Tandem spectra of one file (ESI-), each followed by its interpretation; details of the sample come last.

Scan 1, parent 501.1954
68.996, 100 <CH2NaO2-> | 112.986, 41 <C2H2NaO4-> | 123.045, 34 <C7H7O2-> | 122.037, 32 <C7H6O2-•> | 59.014, 12 <C2H3O2-> | 108.022, 6 | 368.953, 3 | 78.959, 3 | 71.014, 2 | 73.971, 2 | 83.013, 2
-> Ion formula probably C21H34NaO12-. This ion alone may not settle the call. tR 5.9 min. Energy setting: 60.

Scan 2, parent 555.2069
150.032, 100 <C8H6O3-•> | 165.056, 79 <C9H9O3-> | 149.025, 45 <C8H5O3-> | 121.030, 22 <C7H5O2-> | 195.066, 19 <C10H11O4-> | 507.202, 15 | 122.037, 12 <C7H6O2-•> | 477.194, 11 | 153.092, 11 <C9H13O2-> | 93.035, 8 <C6H5O-> | 164.049, 7 | 59.014, 4 | 180.043, 4 | 162.032, 3 | 135.082, 3 | 492.181, 3 | 87.009, 3 | 329.141, 3 | 71.014, 3 | 108.022, 3 | 161.025, 3 | 123.045, 3 | 95.050, 3 | 58.006, 3 | 221.083, 2 | 77.040, 2 | 133.029, 2 | 147.046, 2 | 95.014, 2 | 166.064, 2 | 97.030, 2 | 197.083, 2 | 179.072, 2
-> Ion formula probably C26H35O13-. tR 6.3 min. Energy setting: 60.

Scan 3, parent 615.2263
68.996, 100 <CH2NaO2-> | 112.986, 60 <C2H2NaO4-> | 78.959, 3 | 165.019, 2
-> Ion formula probably C26H40NaO15-. This ion alone may not settle the call. tR 6.1 min. Energy setting: 60.

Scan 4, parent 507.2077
75.009, 100 <C2H3O3-> | 237.062, 61 <C8H13O8-> | 59.014, 51 <C2H3O2-> | 279.072, 38 <C10H15O9-> | 71.014, 20 <C3H3O2-> | 507.209, 18 <C22H35O13- precursor> | 68.996, 17 | 219.050, 14 <C8H11O7-> | 287.151, 9 | 73.029, 9 <C3H5O2-> | 101.025, 8 <C4H5O3-> | 112.986, 7 | 227.130, 7 <C12H19O4-> | 489.199, 7 <C22H33O12-> | 85.030, 7 <C4H5O2-> | 89.025, 4 | 429.178, 4 | 83.014, 3 | 447.186, 3 | 129.020, 3 | 269.140, 3 | 209.119, 2 | 237.037, 2 | 262.221, 2
-> Ion formula probably C22H35O13-. tR 6.3 min. Energy setting: 60.

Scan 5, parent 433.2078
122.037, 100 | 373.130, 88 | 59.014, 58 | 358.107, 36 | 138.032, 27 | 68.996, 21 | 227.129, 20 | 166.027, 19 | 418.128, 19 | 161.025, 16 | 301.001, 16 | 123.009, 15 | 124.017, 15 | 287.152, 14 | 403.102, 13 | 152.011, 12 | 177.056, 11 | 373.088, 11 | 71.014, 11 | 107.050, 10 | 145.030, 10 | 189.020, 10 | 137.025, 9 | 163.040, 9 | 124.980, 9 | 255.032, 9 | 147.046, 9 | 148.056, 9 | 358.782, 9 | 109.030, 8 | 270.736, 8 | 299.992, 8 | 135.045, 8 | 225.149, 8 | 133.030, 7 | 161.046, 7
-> Reads as metal adduct ion. tR 6.1 min. Energy setting: 60.

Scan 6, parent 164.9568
78.959, 100 <O3P-> | 96.970, 54 <H2O4P->
-> [M+Na-2H]- of CH5O6P; a weak lead is dihydroxymethyl dihydrogen phosphate, O=P(O)(O)OC(O)O or something close to it. This ion alone may not settle the call. tR 6.2 min. Energy setting: 60.

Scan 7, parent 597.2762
59.014, 100 <C2H3O2-> | 100.934, 49 | 227.129, 42 <C12H19O4-> | 78.959, 22 | 101.024, 20 <C4H5O3-> | 71.014, 20 <C3H3O2-> | 597.276, 19 <C26H45O15- precursor> | 327.132, 18 | 309.120, 18 <C12H21O9-> | 116.928, 17 | 68.996, 16 | 89.024, 14 <C3H5O3-> | 73.030, 13 <C3H5O2-> | 115.921, 13 | 96.970, 12 | 85.030, 12 <C4H5O2-> | 165.077, 12 <C6H13O5-> | 379.721, 11 | 394.956, 11 | 83.014, 11 <C4H3O2-> | 113.024, 10 <C5H5O3-> | 285.046, 10 <C8H13O11-> | 307.989, 9 | 307.897, 9 | 121.029, 7 <C7H5O2->
-> Ion formula probably C26H45O15-. tR 6.1 min. Energy setting: 60.

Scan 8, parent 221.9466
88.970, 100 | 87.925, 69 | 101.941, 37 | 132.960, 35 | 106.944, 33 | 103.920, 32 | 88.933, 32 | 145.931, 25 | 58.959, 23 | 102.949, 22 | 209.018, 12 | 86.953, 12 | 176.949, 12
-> Reads as inorganic or metal-containing ion. tR 6.1 min. Energy setting: 60.

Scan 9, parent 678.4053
68.996, 100 <CH2NaO2-> | 112.986, 60 <C2H2NaO4->
-> Ion formula probably C32H57N5NaO9-. This ion alone may not settle the call. tR 6.2 min. Energy setting: 60.

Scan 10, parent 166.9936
68.996, 100 <CF3-> | 112.986, 31 | 73.007, 17 | 58.992, 12 | 108.022, 4
-> [M-H]- of C3H2F6O, probably Hexafluoro-2-propanol, OC(C(F)(F)F)C(F)(F)F. tR 6.2 min. Energy setting: 60.
Ranked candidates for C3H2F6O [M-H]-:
- Hexafluoro-2-propanol, OC(C(F)(F)F)C(F)(F)F: 72%
- none of these: 28%

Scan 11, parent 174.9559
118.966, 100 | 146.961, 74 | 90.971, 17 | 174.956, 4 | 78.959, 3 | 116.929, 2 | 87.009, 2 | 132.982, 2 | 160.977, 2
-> Probably not a sample metabolite as such: calcium adduct ion, CaC3H3O6-. tR 6.2 min. Energy setting: 60.

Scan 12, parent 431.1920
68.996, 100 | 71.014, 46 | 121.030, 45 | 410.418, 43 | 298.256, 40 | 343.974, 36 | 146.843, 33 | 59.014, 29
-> Ion formula probably C20H31O10-. This scan alone may not settle the call. Some main peaks are unassigned, so the spectrum may be mixed. tR 6.1 min. Energy setting: 60.

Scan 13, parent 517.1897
249.111, 100 <C12H18NaO4-> | 59.014, 52 <C2H3O2-> | 189.090, 47 <C10H14NaO2-> | 351.143, 33 <C16H24NaO7-> | 309.133, 23 <C14H22NaO6-> | 227.129, 22 <C12H19O4-> | 101.024, 13 <C4H5O3-> | 231.100, 10 <C12H16NaO3-> | 68.996, 10 <CH2NaO2-> | 287.151, 8 <C14H23O6-> | 73.029, 8 <C3H5O2-> | 83.014, 6 <C4H3O2-> | 249.137, 4 | 286.023, 3 | 97.066, 3 | 370.695, 3 | 363.378, 3 | 181.003, 3 | 290.111, 3 | 112.986, 3 | 237.195, 3 | 147.080, 3 | 239.087, 3 | 85.030, 2 | 96.102, 2
-> C21H34NaO13-; most likely C20H34O11 as [M-H+HCOONa]-. No structure assigned. This ion alone may not settle the call. tR 6.0 min. Energy setting: 60.

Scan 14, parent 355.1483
68.996, 100 <CF3-> | 112.986, 34 <C2F3O2->
-> C14H22F3N2O5-; most likely C12H22N2O3 as [M+CF3COO]-. No structure assigned. This ion alone may not settle the call. tR 6.0 min. Energy setting: 60.

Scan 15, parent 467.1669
161.072, 100 <C9H9N2O-> | 160.064, 67 <C9H8N2O-•> | 57.035, 66 <C3H5O-> | 189.067, 64 <C10H9N2O2-> | 175.088, 50 <C10H11N2O-> | 305.115, 48 <C15H17N2O5-> | 59.014, 36 <C2H3O2-> | 323.125, 27 <C15H19N2O6-> | 203.083, 24 <C11H11N2O2-> | 99.045, 14 <C5H7O2-> | 145.077, 12 <C9H9N2-> | 101.025, 10 <C4H5O3-> | 146.049, 10 <C8H6N2O-•> | 229.098, 10 <C13H13N2O2-> | 159.057, 9 <C9H7N2O-> | 203.119, 8 <C12H15N2O-> | 161.045, 8 <C6H9O5-> | 201.104, 7 <C12H13N2O-> | 277.119, 5 <C14H17N2O4-> | 187.088, 5 <C11H11N2O-> | 71.014, 4 <C3H3O2-> | 125.025, 4 <C6H5O3-> | 159.093, 4 <C10H11N2-> | 73.029, 4 | 159.947, 3 | 73.885, 3 | 73.039, 3 | 95.015, 2 | 71.942, 2 | 65.937, 2 | 50.027, 2
-> Ion formula probably C21H27N2O10-. tR 6.0 min. Energy setting: 60.

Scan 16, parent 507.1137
344.054, 100 <C17H12O8-•> | 68.996, 57 | 242.023, 49 | 258.017, 49 | 507.115, 37 <C23H23O13- precursor> | 174.032, 28 <C10H6O3-•> | 112.986, 27 | 286.012, 20 | 241.015, 20 | 202.027, 19 <C11H6O4-•> | 301.035, 18 <C15H9O7-> | 273.041, 14 <C14H9O6-> | 213.019, 14 | 230.023, 11 | 257.010, 11 | 345.061, 11 <C17H13O8-> | 229.015, 10 | 270.017, 10 | 272.033, 10 | 146.037, 9 | 329.033, 8 | 214.028, 7 | 316.059, 6 | 315.016, 6 | 201.020, 5 | 243.031, 5 <C13H7O5-> | 173.025, 5 | 287.021, 4 | 59.014, 4 <C2H3O2-> | 169.030, 4 | 269.010, 4 | 287.055, 4 | 186.032, 4 | 130.043, 4 | 315.051, 4 | 185.025, 3
-> [M-H]- of C23H24O13; a weak lead is Syringetin-3-O-glucoside, COc1cc(-c2oc3cc(O)cc(O)c3c(=O)c2OC2OC(CO)C(O)C(O)C2O)cc(OC)c1O or something close to it. Class: Flavonoids. tR 6.3 min. Energy setting: 60.
Ranked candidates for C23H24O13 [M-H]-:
- Syringetin-3-O-glucoside, COc1cc(-c2oc3cc(O)cc(O)c3c(=O)c2OC2OC(CO)C(O)C(O)C2O)cc(OC)c1O: 20%
- none of these: 80%

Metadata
Species: Quercus ilex
MS platform: Thermo Q Exactive Orbitrap
Run details: method: negative mode; time: day 12; treatment: combined stress (P. cinnamomi inoculation plus drought); material: leaf; chromatography: Reversed phase; ACQUITY UPLC BEH C18 (100 x 2.1mm,1.7um)
Project: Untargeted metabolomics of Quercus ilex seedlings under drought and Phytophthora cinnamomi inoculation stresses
